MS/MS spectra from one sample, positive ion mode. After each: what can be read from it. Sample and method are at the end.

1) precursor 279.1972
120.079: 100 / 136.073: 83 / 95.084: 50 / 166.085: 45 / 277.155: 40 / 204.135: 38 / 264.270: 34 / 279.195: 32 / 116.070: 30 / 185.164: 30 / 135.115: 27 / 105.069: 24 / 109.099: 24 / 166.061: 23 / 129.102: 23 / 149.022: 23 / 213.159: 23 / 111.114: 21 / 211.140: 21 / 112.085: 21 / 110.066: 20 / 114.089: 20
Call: No annotation. It comes off at 4.2 min.

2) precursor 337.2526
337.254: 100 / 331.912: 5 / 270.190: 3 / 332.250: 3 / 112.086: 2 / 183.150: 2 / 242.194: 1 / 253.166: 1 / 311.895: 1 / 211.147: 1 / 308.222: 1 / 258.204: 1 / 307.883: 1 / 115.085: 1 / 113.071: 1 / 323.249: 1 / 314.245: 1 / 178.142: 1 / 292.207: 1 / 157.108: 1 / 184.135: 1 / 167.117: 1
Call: Low-mass fragments fit 115.085 C5H11N2O+, 113.071 C5H9N2O+. It comes off at 3.0 min.

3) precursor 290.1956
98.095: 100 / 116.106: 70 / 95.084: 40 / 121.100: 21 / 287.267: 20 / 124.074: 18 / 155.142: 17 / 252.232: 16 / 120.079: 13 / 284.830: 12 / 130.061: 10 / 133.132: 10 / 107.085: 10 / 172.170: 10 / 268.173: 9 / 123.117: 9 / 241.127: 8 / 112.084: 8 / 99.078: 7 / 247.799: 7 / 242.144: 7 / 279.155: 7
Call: Low-mass fragments fit 133.132 C6H17N2O+, 123.117 C9H15+, 98.095 C6H12N+. Candidate ion formulas, none certain: C14H28NO5+ (score 0.34, explains 68%). It comes off at 7.1 min.

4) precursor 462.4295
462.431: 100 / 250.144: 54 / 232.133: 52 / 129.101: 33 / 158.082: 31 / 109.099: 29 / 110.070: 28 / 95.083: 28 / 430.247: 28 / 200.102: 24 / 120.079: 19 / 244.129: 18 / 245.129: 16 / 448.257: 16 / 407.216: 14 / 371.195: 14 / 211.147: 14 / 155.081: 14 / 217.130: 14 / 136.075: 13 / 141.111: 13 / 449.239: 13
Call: No annotation. It comes off at 5.1 min.

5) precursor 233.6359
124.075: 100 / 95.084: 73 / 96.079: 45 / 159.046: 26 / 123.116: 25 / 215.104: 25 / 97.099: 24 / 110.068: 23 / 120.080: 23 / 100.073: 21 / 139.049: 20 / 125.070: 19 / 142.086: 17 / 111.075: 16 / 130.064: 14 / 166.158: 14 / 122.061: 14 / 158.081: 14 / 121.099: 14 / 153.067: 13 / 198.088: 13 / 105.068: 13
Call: Not annotated. It comes off at 4.8 min.

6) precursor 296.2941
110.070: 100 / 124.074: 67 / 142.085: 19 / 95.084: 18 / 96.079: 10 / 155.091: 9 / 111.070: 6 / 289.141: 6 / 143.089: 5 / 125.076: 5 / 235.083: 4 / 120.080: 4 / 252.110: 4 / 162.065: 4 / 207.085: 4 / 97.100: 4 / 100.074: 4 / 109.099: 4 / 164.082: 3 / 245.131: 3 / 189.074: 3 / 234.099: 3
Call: Candidate ion formulas, none certain: C19H38NO+ (score 0.81, explains 54%). The first would be C19H37NO as [M+H]+. If C19H38NO+: fragment formulas: 96.079 C6H10N+, 95.084 C7H11+. It comes off at 4.6 min.

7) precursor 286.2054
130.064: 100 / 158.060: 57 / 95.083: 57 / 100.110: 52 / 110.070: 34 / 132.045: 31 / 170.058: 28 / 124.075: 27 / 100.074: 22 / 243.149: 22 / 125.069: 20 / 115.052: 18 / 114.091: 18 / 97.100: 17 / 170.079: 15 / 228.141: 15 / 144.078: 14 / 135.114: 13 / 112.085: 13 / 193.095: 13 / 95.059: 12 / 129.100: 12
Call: Low-mass fragments fit 100.110 C6H14N+, 97.100 C7H13+. It comes off at 4.3 min.

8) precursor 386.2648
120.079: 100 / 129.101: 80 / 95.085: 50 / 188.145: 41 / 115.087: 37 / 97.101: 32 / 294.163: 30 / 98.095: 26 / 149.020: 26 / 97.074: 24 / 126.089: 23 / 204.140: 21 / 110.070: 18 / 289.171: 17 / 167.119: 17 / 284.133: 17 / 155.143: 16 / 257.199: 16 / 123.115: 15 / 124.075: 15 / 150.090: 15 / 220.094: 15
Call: Low-mass fragments fit 155.143 C10H19O+, 115.087 C5H11N2O+, 98.095 C6H12N+, 97.101 C7H13+. It comes off at 7.0 min.

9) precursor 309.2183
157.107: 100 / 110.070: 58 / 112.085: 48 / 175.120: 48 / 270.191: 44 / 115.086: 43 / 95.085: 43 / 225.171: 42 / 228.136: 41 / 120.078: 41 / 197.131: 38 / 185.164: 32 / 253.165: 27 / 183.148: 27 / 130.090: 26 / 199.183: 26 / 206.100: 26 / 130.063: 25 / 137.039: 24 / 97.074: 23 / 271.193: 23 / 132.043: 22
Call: Low-mass fragments fit 115.086 C5H11N2O+. It comes off at 3.7 min.

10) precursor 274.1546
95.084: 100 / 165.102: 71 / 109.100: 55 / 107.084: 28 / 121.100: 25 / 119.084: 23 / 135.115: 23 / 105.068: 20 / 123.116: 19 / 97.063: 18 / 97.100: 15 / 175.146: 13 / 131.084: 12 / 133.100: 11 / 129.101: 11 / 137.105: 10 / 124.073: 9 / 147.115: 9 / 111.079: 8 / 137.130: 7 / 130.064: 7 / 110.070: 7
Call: Candidate ion formulas, none certain: C15H20N3O2+ (score 0.55, explains 100%). The first would be C15H19N3O2 as [M+H]+. If C15H20N3O2+: main product ions: 175.146 C13H19+, 165.102 C9H13N2O+, 147.115 C11H15+, 137.130 C10H17+, 137.105 C8H13N2+, 135.115 C10H15+, 133.100 C10H13+, 131.084 C10H11+, 130.064 C9H8N+, 124.073 C7H10NO+, 123.116 C9H15+, 121.100 C9H13+, 119.084 C9H11+, 111.079 C7H11O+, 110.070 C5H8N3+, 109.100 C8H13+, 107.084 C8H11+, 105.068 C8H9+, 97.100 C7H13+, 97.063 C6H9O+, 95.084 C7H11+. It comes off at 7.0 min.

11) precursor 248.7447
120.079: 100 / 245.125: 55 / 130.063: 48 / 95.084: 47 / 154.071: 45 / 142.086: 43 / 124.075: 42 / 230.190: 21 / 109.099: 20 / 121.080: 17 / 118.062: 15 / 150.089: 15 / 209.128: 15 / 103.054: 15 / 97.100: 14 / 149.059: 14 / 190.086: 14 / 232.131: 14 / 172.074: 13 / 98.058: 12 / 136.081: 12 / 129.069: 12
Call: Unknown. It comes off at 5.1 min.

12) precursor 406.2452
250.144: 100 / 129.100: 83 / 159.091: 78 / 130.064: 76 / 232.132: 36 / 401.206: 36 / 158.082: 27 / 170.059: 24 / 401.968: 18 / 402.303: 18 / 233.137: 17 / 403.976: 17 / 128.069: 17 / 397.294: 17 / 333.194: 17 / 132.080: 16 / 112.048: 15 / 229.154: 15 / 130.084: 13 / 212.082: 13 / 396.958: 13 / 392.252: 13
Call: Candidate ion formulas, none certain: C25H32N3O2+ (score 0.08, explains 79%). It comes off at 6.7 min.

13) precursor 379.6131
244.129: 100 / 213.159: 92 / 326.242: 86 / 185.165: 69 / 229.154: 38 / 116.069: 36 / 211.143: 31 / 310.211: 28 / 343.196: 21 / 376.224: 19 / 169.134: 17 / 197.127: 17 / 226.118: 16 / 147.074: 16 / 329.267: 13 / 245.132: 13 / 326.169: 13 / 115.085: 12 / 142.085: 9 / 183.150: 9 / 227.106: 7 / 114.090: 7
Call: Low-mass fragments fit 169.134 C9H17N2O+, 116.069 C5H10NO2+, 115.085 C5H11N2O+. It comes off at 5.3 min.

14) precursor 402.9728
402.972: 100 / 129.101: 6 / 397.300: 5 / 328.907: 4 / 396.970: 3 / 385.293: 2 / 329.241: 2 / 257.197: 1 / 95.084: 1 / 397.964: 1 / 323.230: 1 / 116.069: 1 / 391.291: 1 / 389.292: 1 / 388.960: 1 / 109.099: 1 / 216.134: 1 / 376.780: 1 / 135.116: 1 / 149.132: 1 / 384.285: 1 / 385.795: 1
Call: Low-mass fragments fit 149.132 C11H17+, 116.069 C5H10NO2+. It comes off at 5.3 min.

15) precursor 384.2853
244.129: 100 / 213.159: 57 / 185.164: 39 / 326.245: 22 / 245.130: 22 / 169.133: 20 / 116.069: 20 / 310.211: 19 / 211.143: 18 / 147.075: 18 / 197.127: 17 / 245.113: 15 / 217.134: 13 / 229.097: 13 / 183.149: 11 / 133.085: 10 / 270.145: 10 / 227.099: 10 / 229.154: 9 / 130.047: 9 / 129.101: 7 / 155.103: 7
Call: Low-mass fragments fit 116.069 C5H10NO2+. It comes off at 5.3 min.

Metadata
Species: Xenorhabdus
Acquired on: impact
Preparation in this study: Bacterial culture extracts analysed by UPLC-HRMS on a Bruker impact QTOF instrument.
Project: Xenorhabdus Photorhabdus GoetheUni
Tags: Xenorhabdus, Photorhabus
